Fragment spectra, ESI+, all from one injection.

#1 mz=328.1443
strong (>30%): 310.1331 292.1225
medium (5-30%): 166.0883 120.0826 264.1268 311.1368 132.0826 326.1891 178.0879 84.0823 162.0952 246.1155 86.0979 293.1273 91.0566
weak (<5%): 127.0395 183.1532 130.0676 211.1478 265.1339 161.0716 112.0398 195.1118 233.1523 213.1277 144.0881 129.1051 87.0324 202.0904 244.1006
Neutral losses: H2O to 310.1331, 2 H2O to 292.1225, CH2O2 + H2O to 264.1268. Retention 32 s.

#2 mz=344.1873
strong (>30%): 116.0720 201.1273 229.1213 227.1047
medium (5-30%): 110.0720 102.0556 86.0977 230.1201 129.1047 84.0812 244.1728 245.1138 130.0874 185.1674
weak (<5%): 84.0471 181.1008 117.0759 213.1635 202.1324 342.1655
Tentative composition C20H26NO4+. This scan alone may not settle the call. Estimated probability 0.81. Retention 32 s.
Peak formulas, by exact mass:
84.0812 C5H10N+
102.0556 C4H8NO2+
181.1008 C14H13+
201.1273 C14H17O+
213.1635 C16H21+
227.1047 C15H15O2+
229.1213 C15H17O2+

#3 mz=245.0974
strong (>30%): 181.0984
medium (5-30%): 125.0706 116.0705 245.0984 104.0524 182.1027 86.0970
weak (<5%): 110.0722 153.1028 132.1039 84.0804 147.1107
Composition C10H17N2O3S+; not identified further. Retention 34 s.

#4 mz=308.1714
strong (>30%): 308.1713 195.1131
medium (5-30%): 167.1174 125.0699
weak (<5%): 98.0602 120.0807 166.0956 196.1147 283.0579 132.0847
C14H22N5O3+; most likely C14H21N5O3 as [M+H]+. No structure assigned. Estimated probability 0.79. Retention 35 s.
Peak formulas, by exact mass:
98.0602 C5H8NO+
120.0807 C8H10N+
125.0699 C6H9N2O+
167.1174 C9H15N2O+
195.1131 C10H15N2O2+
308.1713 C14H22N5O3+ (precursor)

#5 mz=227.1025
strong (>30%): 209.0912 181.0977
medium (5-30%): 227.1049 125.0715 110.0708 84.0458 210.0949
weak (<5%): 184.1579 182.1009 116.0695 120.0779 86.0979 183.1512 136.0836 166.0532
C10H15N2O4+; most likely C10H14N2O4 as [M+H]+. No structure assigned. This scan alone may not settle the call. Estimated probability 0.80. Retention 35 s.
Peak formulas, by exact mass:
125.0715 C6H9N2O+
181.0977 C9H13N2O2+ loss of CH2O2
209.0912 C10H13N2O3+ loss of H2O

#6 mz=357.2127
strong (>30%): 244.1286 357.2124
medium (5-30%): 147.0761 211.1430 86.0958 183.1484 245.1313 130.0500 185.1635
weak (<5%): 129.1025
[M+H]+ of C16H28N4O5; a weak lead is Ile-Pro-Gln, CCC(C)C(N)C(=O)N1CCCC1C(=O)NC(CCC(N)=O)C(=O)O or something close to it. Estimated probability 0.52. Retention 35 s.
Peak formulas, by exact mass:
86.0958 C5H12N+
129.1025 C6H13N2O+
130.0500 C5H8NO3+
147.0761 C5H11N2O3+
183.1484 C10H19N2O+
185.1635 C10H21N2O+
211.1430 C11H19N2O2+
244.1286 C10H18N3O4+
357.2124 C16H29N4O5+ (precursor)
Candidates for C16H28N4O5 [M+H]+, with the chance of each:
Ile-Pro-Gln, CCC(C)C(N)C(=O)N1CCCC1C(=O)NC(CCC(N)=O)C(=O)O, p=0.26
Leu-Pro-Gln, CC(C)CC(N)C(=O)N1CCCC1C(=O)NC(CCC(N)=O)C(=O)O, p=0.15
not listed, p=0.59

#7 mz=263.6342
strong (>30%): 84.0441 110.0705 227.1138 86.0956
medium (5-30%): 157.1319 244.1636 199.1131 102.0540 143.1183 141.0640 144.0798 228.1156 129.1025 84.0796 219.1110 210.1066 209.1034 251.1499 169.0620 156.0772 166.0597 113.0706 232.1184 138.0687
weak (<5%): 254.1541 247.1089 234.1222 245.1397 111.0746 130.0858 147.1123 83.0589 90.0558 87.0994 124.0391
Unassigned. Retention 39 s.

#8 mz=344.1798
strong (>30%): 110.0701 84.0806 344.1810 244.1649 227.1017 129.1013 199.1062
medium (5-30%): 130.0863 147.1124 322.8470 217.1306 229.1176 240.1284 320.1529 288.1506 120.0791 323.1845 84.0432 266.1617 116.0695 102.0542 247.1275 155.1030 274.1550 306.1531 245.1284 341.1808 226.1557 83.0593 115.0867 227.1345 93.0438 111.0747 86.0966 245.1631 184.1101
[M+H]+ of C15H25N3O6; a weak lead is Pro-Glu-Val, CC(C)C(NC(=O)C(CCC(=O)O)NC(=O)C1CCCN1)C(=O)O or something close to it. This scan alone may not settle the call. Estimated probability 0.55. Retention 39 s.
Peak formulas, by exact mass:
83.0593 C4H7N2+
84.0432 C4H6NO+
84.0806 C5H10N+
86.0966 C5H12N+
93.0438 C5H5N2+
102.0542 C4H8NO2+
110.0701 C5H8N3+
115.0867 C5H11N2O+
116.0695 C5H10NO2+
129.1013 C6H13N2O+
130.0863 C6H12NO2+
147.1124 C6H15N2O2+
199.1062 C9H15N2O3+
227.1017 C10H15N2O4+
229.1176 C10H17N2O4+
244.1649 C11H22N3O3+
245.1284 C14H17N2O2+ loss of CH9NO4
247.1275 C10H19N2O5+ loss of C5H7NO
266.1617 C14H22N2O3+•
344.1810 C15H26N3O6+ (precursor)
Candidates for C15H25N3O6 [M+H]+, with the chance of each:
Pro-Glu-Val, CC(C)C(NC(=O)C(CCC(=O)O)NC(=O)C1CCCN1)C(=O)O, p=0.55
not listed, p=0.45

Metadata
Source given for the study: Homo sapiens
Instrument: maXis
Sample: setting: anaerobic; medium: tryptic soy broth; method: C18 reverse phase, positive ESI, maXis Impact HD; extract: SPE, 100% methanol elution; material: culture supernatant; strain: Bifidobacterium longum subsp. longum 2-2B
Study: HMP cultures full set
Keywords: bacteria, cultures, gut
Accession: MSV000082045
